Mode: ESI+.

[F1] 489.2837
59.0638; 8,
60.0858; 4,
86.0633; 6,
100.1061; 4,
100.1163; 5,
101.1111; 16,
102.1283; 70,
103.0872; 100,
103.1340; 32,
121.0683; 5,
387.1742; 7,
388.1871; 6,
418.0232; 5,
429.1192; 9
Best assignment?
By mass alone: 103.0872 C4H11N2O+, 102.1283 C6H16N+. No formula scored well. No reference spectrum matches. Eluted at 0.5 min.

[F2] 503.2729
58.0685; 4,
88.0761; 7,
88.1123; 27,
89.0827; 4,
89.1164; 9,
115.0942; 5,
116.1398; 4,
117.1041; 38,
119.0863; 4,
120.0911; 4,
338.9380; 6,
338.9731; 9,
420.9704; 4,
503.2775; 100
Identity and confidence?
By mass alone: 119.0863 C9H11+, 117.1041 C5H13N2O+, 88.1123 C5H14N+, 88.0761 C4H10NO+. No formula scored well. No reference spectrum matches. Eluted at 0.5 min.

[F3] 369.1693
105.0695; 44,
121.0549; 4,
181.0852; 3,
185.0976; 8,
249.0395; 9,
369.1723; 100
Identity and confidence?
Best ion formula, uncertain: C22H25O5+. Eluted at 0.5 min.
Fragment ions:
  105.0695 C8H9+
  181.0852 C10H13O3+
  185.0976 C13H13O+
  369.1723 C22H25O5+ precursor

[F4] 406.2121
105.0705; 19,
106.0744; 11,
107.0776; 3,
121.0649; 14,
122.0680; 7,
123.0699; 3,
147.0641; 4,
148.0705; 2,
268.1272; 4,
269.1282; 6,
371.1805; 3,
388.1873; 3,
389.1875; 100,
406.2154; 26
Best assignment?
Best ion formula, uncertain: C22H30NO6+. What was isolated is the M+2 isotope of that ion. Eluted at 0.5 min.

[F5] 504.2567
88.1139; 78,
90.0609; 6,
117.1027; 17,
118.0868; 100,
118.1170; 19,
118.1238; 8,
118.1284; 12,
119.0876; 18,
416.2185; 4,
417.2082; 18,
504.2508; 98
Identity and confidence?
By mass alone: 118.1238 C6H16NO+, 118.0868 C5H12NO2+, 117.1027 C5H13N2O+, 88.1139 C5H14N+. No formula scored well. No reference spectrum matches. Eluted at 0.6 min.

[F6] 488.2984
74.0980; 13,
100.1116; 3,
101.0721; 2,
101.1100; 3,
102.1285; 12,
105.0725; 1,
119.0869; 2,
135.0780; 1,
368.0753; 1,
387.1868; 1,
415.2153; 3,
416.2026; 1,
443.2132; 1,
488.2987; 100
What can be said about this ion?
By mass alone: 102.1285 C6H16N+, 101.0721 C4H9N2O+, 100.1116 C6H14N+, 74.0980 C4H12N+. No formula scored well. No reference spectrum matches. Eluted at 0.6 min.

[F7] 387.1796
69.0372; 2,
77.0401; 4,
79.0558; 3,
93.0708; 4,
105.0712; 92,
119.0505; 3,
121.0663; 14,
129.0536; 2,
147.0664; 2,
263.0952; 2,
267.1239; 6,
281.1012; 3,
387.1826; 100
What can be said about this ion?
Ion C22H27O6+, likely [M+H]+ of C22H26O6; structure open. Eluted at 0.6 min.
Fragment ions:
  77.0401 C6H5+
  93.0708 C7H9+
  105.0712 C8H9+
  121.0663 C8H9O+
  267.1239 C14H19O5+
  387.1826 C22H27O6+ precursor
Structure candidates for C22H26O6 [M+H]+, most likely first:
  0.51 Cc1ccc(C2OC3COC(c4ccc(C)cc4)OC3C(C(O)CO)O2)cc1
  0.05 Cc1ccc(C2OCC(C3OC(c4ccc(C)cc4)OC3C(O)CO)O2)cc1
  0.04 Cc1ccc(C2OCC(C(O)C(O)C3COC(c4ccc(C)cc4)O3)O2)cc1
  0.40 something else

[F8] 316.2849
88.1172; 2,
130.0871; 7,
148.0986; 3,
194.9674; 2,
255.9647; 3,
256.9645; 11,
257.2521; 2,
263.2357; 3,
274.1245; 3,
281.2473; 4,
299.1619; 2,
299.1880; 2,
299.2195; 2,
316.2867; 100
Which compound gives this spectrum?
Best ion formula, uncertain: C18H38NO3+. Eluted at 0.8 min.

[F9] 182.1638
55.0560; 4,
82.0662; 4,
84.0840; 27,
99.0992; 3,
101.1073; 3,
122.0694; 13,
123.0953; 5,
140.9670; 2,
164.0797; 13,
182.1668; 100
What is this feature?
By mass alone: 101.1073 C5H13N2+. No formula scored well. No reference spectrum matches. Eluted at 0.9 min.

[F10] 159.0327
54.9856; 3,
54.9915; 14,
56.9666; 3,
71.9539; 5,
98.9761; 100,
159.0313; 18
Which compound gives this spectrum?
Likely inorganic or metal-containing ion. Eluted at 1.0 min.

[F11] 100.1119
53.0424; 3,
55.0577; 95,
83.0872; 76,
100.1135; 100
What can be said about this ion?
Composition C6H14N+; not identified further. Eluted at 1.0 min.

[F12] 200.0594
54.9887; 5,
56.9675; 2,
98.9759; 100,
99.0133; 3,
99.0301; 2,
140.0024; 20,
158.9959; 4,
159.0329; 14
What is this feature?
Reads as calcium adduct ion (CaC7H14NO3+). Eluted at 1.2 min.

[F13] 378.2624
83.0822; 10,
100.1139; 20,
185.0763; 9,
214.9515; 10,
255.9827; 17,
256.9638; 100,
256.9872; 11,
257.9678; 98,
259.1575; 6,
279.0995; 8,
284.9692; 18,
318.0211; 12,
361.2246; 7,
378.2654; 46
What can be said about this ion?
Best ion formula, uncertain: C22H36NO4+. A better scan would help confirm this. Much of the strong signal is not assigned to this ion. Eluted at 1.2 min.

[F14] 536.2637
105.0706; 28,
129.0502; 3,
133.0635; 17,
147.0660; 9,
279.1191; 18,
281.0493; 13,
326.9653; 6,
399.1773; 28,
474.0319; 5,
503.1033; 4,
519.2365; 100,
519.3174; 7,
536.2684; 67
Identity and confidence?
Neutral losses: NH3 to 519.2365. By mass alone: 105.0706 C8H9+. Formula candidates: C31H38NO7+, score 0.44. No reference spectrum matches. Eluted at 1.2 min.

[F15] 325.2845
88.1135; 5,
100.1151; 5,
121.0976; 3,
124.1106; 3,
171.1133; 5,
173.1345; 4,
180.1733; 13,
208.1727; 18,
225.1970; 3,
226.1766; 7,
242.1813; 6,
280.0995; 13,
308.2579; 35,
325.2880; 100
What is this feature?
Best ion formula, uncertain: C19H37N2O2+. Eluted at 1.3 min.
Fragment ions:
  88.1135 C5H14N+
  121.0976 C4H13N2O2+
  124.1106 C8H14N+
  171.1133 C8H15N2O2+
  173.1345 C13H17+
  180.1733 C12H22N+
  225.1970 C13H25N2O+
  308.2579 C19H34NO2+ (loss of NH3)
  325.2880 C19H37N2O2+ precursor

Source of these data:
Method: positive mode
Run type: standard
Material: lipid standards
Study: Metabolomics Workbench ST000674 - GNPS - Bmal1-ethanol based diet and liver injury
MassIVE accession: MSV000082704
